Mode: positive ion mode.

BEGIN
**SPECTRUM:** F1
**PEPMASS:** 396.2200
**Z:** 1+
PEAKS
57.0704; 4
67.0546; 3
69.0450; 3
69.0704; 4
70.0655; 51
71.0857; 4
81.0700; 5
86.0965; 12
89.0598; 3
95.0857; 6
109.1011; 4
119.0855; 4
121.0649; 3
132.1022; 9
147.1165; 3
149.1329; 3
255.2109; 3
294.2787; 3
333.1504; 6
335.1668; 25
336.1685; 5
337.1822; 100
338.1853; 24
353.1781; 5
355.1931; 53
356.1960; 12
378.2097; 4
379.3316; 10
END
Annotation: Ranked ion formulas (unconfirmed): C21H34NO4S+, score 0.71. The first would be C21H33NO4S as [M+H]+. If C21H34NO4S+: peaks explained: 378.2097 C21H32NO3S+, 355.1931 C19H31O4S+, 353.1781 C19H29O4S+, 337.1822 C19H29O3S+, 335.1668 C19H27O3S+, 333.1504 C19H25O3S+, 132.1022 C6H14NO2+, 95.0857 C7H11+, 86.0965 C5H12N+, 81.0700 C6H9+, 71.0857 C5H11+, 70.0655 C4H8N+, 69.0704 C5H9+. Retention 325 s.

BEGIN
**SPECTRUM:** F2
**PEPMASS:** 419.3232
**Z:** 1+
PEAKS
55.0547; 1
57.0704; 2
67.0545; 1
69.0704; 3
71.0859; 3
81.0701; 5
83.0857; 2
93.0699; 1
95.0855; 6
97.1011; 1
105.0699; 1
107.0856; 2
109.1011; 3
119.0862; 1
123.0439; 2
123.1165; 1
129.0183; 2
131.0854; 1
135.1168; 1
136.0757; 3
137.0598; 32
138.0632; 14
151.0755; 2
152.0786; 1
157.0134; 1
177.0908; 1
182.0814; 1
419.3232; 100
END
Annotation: Fragments with one fitting formula: 109.1011 C8H13+, 107.0856 C8H11+, 95.0855 C7H11+, 83.0857 C6H11+, 81.0701 C6H9+, 71.0859 C5H11+, 69.0704 C5H9+, 57.0704 C4H9+. Retention 328 s.

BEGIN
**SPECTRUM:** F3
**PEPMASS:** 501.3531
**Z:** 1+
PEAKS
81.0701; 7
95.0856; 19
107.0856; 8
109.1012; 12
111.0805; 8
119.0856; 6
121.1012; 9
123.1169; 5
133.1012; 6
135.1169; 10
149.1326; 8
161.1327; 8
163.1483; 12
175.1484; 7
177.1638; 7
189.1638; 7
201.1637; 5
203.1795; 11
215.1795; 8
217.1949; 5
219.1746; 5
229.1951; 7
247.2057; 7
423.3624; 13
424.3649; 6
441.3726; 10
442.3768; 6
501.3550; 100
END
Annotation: Ion formula probably C29H50NaO5+. Retention 328 s.
Peak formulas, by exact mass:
  81.0701: C6H9+
  95.0856: C7H11+
  107.0856: C8H11+
  109.1012: C8H13+
  111.0805: C7H11O+
  119.0856: C9H11+
  123.1169: C9H15+
  133.1012: C10H13+
  135.1169: C10H15+
  149.1326: C11H17+
  161.1327: C12H17+
  163.1483: C12H19+
  175.1484: C13H19+
  177.1638: C13H21+
  189.1638: C14H21+
  201.1637: C15H21+
  203.1795: C15H23+
  215.1795: C16H23+
  217.1949: C16H25+
  219.1746: C15H23O+
  229.1951: C17H25+
  247.2057: C17H27O+
  423.3624: C28H48NaO+ loss of CH2O4
  501.3550: C29H50NaO5+ precursor

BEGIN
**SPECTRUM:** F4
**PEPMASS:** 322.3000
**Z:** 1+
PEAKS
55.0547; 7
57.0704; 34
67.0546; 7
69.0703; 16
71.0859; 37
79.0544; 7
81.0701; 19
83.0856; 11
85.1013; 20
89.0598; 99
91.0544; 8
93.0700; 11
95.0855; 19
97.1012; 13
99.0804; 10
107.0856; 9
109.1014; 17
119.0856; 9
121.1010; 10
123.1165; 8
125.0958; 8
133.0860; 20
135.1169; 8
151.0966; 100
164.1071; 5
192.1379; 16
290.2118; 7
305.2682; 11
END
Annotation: Fragments with one fitting formula: 119.0856 C9H11+, 109.1014 C8H13+, 107.0856 C8H11+, 97.1012 C7H13+, 95.0855 C7H11+, 93.0700 C7H9+, 91.0544 C7H7+, 89.0598 C4H9O2+, 85.1013 C6H13+, 83.0856 C6H11+, 81.0701 C6H9+, 79.0544 C6H7+, 71.0859 C5H11+, 69.0703 C5H9+, 67.0546 C5H7+, 57.0704 C4H9+, 55.0547 C4H7+. Often a marker: 89.0598 (polyethylene glycol unit); isomers are possible. Retention 323 s.

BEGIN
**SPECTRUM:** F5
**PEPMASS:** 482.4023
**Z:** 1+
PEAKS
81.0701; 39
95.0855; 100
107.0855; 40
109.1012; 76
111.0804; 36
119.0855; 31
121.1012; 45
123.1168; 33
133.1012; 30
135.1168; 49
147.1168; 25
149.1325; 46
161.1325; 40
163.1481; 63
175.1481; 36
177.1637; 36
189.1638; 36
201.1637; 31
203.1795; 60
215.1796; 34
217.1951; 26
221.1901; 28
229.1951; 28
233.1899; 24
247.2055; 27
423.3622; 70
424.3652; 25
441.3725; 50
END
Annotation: Composition C25H56NO7+; not identified further. Likely class: Organooxygen compounds. This scan alone may not settle the call. Retention 329 s.
Peak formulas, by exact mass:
  81.0701: C6H9+
  95.0855: C7H11+
  107.0855: C8H11+
  109.1012: C8H13+
  111.0804: C7H11O+
  119.0855: C9H11+
  123.1168: C9H15+
  133.1012: C10H13+
  135.1168: C10H15+
  147.1168: C11H15+
  149.1325: C11H17+
  161.1325: C12H17+
  163.1481: C12H19+
  175.1481: C13H19+
  177.1637: C13H21+
  189.1638: C14H21+
  201.1637: C15H21+
  203.1795: C15H23+
  215.1796: C16H23+
  217.1951: C16H25+
  221.1901: C15H25O+
  229.1951: C17H25+
  233.1899: C16H25O+
  247.2055: C17H27O+

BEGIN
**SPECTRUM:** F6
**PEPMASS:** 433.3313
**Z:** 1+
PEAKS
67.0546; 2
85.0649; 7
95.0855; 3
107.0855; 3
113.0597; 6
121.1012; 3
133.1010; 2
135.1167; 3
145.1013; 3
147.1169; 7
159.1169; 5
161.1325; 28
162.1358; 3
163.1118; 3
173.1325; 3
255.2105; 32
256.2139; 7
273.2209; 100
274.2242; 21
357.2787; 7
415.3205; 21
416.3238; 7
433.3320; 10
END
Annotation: Tentatively Barbourgenin, CC1C2C(CC3C4CCC5CC(O)CCC5(C)C4CCC32C)OC12CCC(CO)CO2 or a related isomer (C27H44O4, [M+H]+). Retention 322 s.
Peak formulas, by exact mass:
  85.0649: C5H9O+
  113.0597: C6H9O2+
  147.1169: C11H15+
  159.1169: C12H15+
  161.1325: C12H17+
  255.2105: C19H27+ loss of C8H18O4
  273.2209: C19H29O+ loss of C8H16O3
  357.2787: C24H37O2+ loss of C3H8O2
  415.3205: C27H43O3+ loss of H2O
  433.3320: C27H45O4+ precursor

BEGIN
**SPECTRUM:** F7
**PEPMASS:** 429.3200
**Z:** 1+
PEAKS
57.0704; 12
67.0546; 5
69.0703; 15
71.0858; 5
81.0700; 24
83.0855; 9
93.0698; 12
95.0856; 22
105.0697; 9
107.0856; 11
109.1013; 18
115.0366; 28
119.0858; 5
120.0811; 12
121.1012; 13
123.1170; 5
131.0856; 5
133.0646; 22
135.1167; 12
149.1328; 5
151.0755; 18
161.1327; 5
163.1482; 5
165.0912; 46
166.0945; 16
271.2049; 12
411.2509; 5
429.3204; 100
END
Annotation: Fragments with one fitting formula: 163.1482 C12H19+, 161.1327 C12H17+, 149.1328 C11H17+, 135.1167 C10H15+, 131.0856 C10H11+, 123.1170 C9H15+, 120.0811 C8H10N+, 119.0858 C9H11+, 109.1013 C8H13+, 107.0856 C8H11+, 105.0697 C8H9+, 95.0856 C7H11+, 93.0698 C7H9+, 83.0855 C6H11+, 81.0700 C6H9+, 71.0858 C5H11+, 69.0703 C5H9+, 67.0546 C5H7+, 57.0704 C4H9+. Often a marker: 120.0811 (phenylalanine immonium); isomers are possible. Retention 325 s.

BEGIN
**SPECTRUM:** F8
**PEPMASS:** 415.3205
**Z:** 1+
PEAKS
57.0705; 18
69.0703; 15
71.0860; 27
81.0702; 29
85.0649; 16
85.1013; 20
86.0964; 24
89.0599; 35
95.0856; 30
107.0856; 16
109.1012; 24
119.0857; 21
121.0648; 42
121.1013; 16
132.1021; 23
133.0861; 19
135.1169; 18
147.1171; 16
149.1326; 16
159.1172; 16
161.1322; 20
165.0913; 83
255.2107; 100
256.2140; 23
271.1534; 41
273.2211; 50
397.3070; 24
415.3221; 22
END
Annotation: Fragments with one fitting formula: 161.1322 C12H17+, 159.1172 C12H15+, 149.1326 C11H17+, 147.1171 C11H15+, 135.1169 C10H15+, 119.0857 C9H11+, 109.1012 C8H13+, 107.0856 C8H11+, 95.0856 C7H11+, 89.0599 C4H9O2+, 86.0964 C5H12N+, 85.1013 C6H13+, 81.0702 C6H9+, 71.0860 C5H11+, 69.0703 C5H9+, 57.0705 C4H9+. Often a marker: 89.0599 (polyethylene glycol unit), 86.0964 (leucine or isoleucine immonium); isomers are possible. Retention 326 s.

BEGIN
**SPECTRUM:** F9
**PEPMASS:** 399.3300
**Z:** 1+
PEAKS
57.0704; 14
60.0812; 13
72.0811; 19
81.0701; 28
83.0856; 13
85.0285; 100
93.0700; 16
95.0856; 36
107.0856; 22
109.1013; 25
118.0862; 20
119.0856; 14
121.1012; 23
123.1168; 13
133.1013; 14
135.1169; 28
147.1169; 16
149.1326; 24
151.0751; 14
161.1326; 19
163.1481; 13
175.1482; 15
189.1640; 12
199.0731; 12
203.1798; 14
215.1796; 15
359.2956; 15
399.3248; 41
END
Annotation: Fragments with one fitting formula: 163.1481 C12H19+, 161.1326 C12H17+, 149.1326 C11H17+, 147.1169 C11H15+, 135.1169 C10H15+, 133.1013 C10H13+, 123.1168 C9H15+, 119.0856 C9H11+, 118.0862 C5H12NO2+, 109.1013 C8H13+, 107.0856 C8H11+, 95.0856 C7H11+, 93.0700 C7H9+, 85.0285 C4H5O2+, 83.0856 C6H11+, 81.0701 C6H9+, 72.0811 C4H10N+, 60.0812 C3H10N+, 57.0704 C4H9+. Often a marker: 85.0285 (the acylcarnitine marker); isomers are possible. Retention 321 s.

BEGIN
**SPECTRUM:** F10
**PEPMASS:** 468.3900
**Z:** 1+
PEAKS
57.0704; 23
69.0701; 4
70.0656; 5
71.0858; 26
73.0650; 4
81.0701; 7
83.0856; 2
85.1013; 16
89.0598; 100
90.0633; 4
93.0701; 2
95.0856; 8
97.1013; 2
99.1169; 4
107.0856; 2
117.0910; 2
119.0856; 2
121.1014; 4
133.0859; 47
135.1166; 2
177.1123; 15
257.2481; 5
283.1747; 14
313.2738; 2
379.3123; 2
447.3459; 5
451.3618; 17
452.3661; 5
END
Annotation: Tentatively Hexaethylene glycol monododecyl ether, CCCCCCCCCCCCOCCOCCOCCOCCOCCOCCO or a related isomer (C24H50O7, [M+NH4]+). Likely class: Organooxygen compounds. Retention 329 s.
Peak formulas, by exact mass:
  57.0704: C4H9+
  69.0701: C5H9+
  71.0858: C5H11+
  73.0650: C4H9O+
  81.0701: C6H9+
  85.1013: C6H13+
  95.0856: C7H11+
  257.2481: C16H33O2+
  283.1747: C12H27O7+ loss of C12H27N
  451.3618: C24H51O7+ loss of NH3
Structure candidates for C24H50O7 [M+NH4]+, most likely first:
  Hexaethylene glycol monododecyl ether, CCCCCCCCCCCCOCCOCCOCCOCCOCCOCCO, p=55%
  not listed, p=45%

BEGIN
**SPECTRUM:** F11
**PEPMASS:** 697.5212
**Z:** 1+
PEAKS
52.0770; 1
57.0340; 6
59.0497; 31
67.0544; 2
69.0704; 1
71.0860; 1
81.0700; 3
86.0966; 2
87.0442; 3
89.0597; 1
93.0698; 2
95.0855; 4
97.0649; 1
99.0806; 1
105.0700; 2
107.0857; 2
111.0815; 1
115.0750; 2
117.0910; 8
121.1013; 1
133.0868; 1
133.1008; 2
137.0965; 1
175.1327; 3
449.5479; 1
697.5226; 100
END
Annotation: Ranked ion formulas (unconfirmed): C40H73O9+, score 0.17. Fragments with one fitting formula: 133.1008 C10H13+, 107.0857 C8H11+, 105.0700 C8H9+, 95.0855 C7H11+, 87.0442 C4H7O2+, 86.0966 C5H12N+, 81.0700 C6H9+, 59.0497 C3H7O+, 57.0340 C3H5O+. Retention 325 s.

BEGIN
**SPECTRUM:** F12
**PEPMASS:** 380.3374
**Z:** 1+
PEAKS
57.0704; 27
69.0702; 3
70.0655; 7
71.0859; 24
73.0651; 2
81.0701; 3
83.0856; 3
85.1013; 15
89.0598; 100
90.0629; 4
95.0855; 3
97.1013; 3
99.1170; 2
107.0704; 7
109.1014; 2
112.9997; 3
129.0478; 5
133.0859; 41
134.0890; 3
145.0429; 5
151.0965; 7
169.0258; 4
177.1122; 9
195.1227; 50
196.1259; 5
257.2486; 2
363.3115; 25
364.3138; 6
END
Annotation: Likely 3,6,9,12-Tetraoxatetracosan-1-ol, CCCCCCCCCCCCOCCOCCOCCOCCO or a close isomer (C20H42O5, [M+NH4]+). Likely class: Organooxygen compounds. Retention 329 s.
Peak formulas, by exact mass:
  57.0704: C4H9+
  71.0859: C5H11+
  85.1013: C6H13+
  107.0704: C4H11O3+
  151.0965: C6H15O4+
  195.1227: C8H19O5+ loss of C12H27N
  363.3115: C20H43O5+ loss of NH3
Structure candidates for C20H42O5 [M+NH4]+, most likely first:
  3,6,9,12-Tetraoxatetracosan-1-ol, CCCCCCCCCCCCOCCOCCOCCOCCO, p=78%
  2-[2-[2-[2-(5-methylundecoxy)ethoxy]ethoxy]ethoxy]ethanol, CCCCCCC(C)CCCCOCCOCCOCCOCCO, p=5%
  not listed, p=17%

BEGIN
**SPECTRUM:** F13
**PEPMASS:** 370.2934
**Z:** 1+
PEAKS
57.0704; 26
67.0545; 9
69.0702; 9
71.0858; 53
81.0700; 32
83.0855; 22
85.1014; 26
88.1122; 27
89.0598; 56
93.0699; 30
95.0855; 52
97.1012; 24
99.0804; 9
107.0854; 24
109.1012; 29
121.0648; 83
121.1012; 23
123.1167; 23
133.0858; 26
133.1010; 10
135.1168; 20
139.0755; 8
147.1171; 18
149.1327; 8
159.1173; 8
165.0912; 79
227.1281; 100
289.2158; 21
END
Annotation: Composition C21H40NO4+; not identified further. This scan alone may not settle the call. Retention 327 s.
Peak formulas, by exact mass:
  57.0704: C4H9+
  67.0545: C5H7+
  69.0702: C5H9+
  71.0858: C5H11+
  81.0700: C6H9+
  83.0855: C6H11+
  85.1014: C6H13+
  93.0699: C7H9+
  95.0855: C7H11+
  97.1012: C7H13+
  99.0804: C6H11O+
  107.0854: C8H11+
  109.1012: C8H13+
  121.0648: C8H9O+
  123.1167: C9H15+
  133.1010: C10H13+
  135.1168: C10H15+
  139.0755: C8H11O2+
  147.1171: C11H15+
  149.1327: C11H17+
  159.1173: C12H15+
  165.0912: C10H13O2+
  227.1281: C12H19O4+ loss of C9H21N
  289.2158: C19H29O2+ loss of C2H11NO2

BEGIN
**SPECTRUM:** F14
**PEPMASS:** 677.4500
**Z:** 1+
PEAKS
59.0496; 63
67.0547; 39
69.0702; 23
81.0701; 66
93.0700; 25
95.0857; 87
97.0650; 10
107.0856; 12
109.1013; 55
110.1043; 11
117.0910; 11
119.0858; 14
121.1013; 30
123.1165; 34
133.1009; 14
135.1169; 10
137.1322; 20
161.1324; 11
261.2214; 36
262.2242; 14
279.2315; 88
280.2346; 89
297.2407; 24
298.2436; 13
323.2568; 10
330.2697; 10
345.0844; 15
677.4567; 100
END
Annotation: Fragments with one fitting formula: 161.1324 C12H17+, 137.1322 C10H17+, 135.1169 C10H15+, 133.1009 C10H13+, 123.1165 C9H15+, 119.0858 C9H11+, 109.1013 C8H13+, 107.0856 C8H11+, 95.0857 C7H11+, 93.0700 C7H9+, 81.0701 C6H9+, 69.0702 C5H9+, 67.0547 C5H7+, 59.0496 C3H7O+. Retention 325 s.

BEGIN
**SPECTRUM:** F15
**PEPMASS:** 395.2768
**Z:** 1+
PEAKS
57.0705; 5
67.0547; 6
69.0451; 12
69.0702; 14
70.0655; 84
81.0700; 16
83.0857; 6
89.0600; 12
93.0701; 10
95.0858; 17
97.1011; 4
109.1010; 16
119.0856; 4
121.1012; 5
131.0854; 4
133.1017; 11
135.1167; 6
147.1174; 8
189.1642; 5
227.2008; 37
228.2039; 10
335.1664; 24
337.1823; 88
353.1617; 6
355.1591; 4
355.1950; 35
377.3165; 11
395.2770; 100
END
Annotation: Fragments with one fitting formula: 147.1174 C11H15+, 135.1167 C10H15+, 133.1017 C10H13+, 109.1010 C8H13+, 95.0858 C7H11+, 93.0701 C7H9+, 89.0600 C4H9O2+, 83.0857 C6H11+, 81.0700 C6H9+, 70.0655 C4H8N+, 69.0702 C5H9+, 69.0451 C3H5N2+, 67.0547 C5H7+, 57.0705 C4H9+. Often a marker: 70.0655 (proline immonium); isomers are possible. Retention 322 s.

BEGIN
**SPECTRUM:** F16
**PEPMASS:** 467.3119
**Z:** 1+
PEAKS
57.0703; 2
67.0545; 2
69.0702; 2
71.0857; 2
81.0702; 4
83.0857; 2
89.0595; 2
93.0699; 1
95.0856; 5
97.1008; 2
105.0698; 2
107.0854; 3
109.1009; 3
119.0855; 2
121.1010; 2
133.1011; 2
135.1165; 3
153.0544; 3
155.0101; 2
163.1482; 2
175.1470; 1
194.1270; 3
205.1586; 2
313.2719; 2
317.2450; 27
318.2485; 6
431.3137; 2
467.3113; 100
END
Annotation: Ranked ion formulas (unconfirmed): C25H43N2O6+, score 0.25. Fragments with one fitting formula: 163.1482 C12H19+, 135.1165 C10H15+, 133.1011 C10H13+, 119.0855 C9H11+, 109.1009 C8H13+, 107.0854 C8H11+, 105.0698 C8H9+, 97.1008 C7H13+, 95.0856 C7H11+, 89.0595 C4H9O2+, 83.0857 C6H11+, 81.0702 C6H9+, 71.0857 C5H11+, 69.0702 C5H9+, 67.0545 C5H7+, 57.0703 C4H9+. Retention 324 s.

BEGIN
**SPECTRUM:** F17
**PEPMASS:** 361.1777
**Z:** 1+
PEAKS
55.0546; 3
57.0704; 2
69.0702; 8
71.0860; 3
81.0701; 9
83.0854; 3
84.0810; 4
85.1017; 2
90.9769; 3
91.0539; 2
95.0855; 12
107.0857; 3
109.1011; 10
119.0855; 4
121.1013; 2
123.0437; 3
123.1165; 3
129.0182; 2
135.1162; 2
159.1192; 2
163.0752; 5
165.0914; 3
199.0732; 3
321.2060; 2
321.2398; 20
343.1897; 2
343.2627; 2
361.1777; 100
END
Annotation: Fragments with one fitting formula: 135.1162 C10H15+, 123.1165 C9H15+, 119.0855 C9H11+, 109.1011 C8H13+, 107.0857 C8H11+, 95.0855 C7H11+, 91.0539 C7H7+, 85.1017 C6H13+, 84.0810 C5H10N+, 83.0854 C6H11+, 81.0701 C6H9+, 71.0860 C5H11+, 69.0702 C5H9+, 57.0704 C4H9+, 55.0546 C4H7+. Often a marker: 84.0810 (lysine or pipecolate immonium); isomers are possible. Retention 327 s.

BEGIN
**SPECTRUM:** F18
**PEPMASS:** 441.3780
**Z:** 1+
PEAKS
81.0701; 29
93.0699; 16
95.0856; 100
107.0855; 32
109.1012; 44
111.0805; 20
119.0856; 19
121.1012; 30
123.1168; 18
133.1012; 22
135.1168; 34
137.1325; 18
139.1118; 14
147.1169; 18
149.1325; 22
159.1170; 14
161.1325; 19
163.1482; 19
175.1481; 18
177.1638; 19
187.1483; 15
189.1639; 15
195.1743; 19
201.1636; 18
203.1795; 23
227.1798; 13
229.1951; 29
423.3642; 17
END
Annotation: Fragments with one fitting formula: 163.1482 C12H19+, 161.1325 C12H17+, 159.1170 C12H15+, 149.1325 C11H17+, 147.1169 C11H15+, 137.1325 C10H17+, 135.1168 C10H15+, 133.1012 C10H13+, 123.1168 C9H15+, 119.0856 C9H11+, 109.1012 C8H13+, 107.0855 C8H11+, 95.0856 C7H11+, 93.0699 C7H9+, 81.0701 C6H9+. Retention 324 s.

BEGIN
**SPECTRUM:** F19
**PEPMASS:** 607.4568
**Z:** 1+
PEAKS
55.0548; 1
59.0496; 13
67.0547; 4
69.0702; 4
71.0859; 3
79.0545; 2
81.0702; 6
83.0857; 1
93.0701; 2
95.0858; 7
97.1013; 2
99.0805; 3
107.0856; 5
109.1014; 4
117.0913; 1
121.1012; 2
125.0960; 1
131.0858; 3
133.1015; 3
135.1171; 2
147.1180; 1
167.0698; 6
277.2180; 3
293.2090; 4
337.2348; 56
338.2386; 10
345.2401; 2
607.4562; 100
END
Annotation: Ion formula probably C34H64NaO7+. Retention 325 s.
Peak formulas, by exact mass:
  59.0496: C3H7O+
  67.0547: C5H7+
  69.0702: C5H9+
  71.0859: C5H11+
  81.0702: C6H9+
  95.0858: C7H11+
  99.0805: C6H11O+
  107.0856: C8H11+
  109.1014: C8H13+
  131.0858: C10H11+
  133.1015: C10H13+
  167.0698: C9H11O3+
  277.2180: C18H29O2+
  293.2090: C16H30NaO3+
  337.2348: C18H34NaO4+
  607.4562: C34H64NaO7+ precursor

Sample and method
Source: Mus musculus
Mass spectrometer: Q Exactive
Preparation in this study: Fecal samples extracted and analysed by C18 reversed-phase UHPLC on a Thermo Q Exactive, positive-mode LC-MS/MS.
Medium: regular chow diet
Time: day 2 of sleep disruption
Material: feces
Method: C18 RP UHPLC, Q Exactive, positive mode
Latitude and longitude as deposited: 42.06 N, 87.67 W
Strain: C57BL/6N
Treatment: control (no sleep disruption)
Data set: ONR MouseStudy
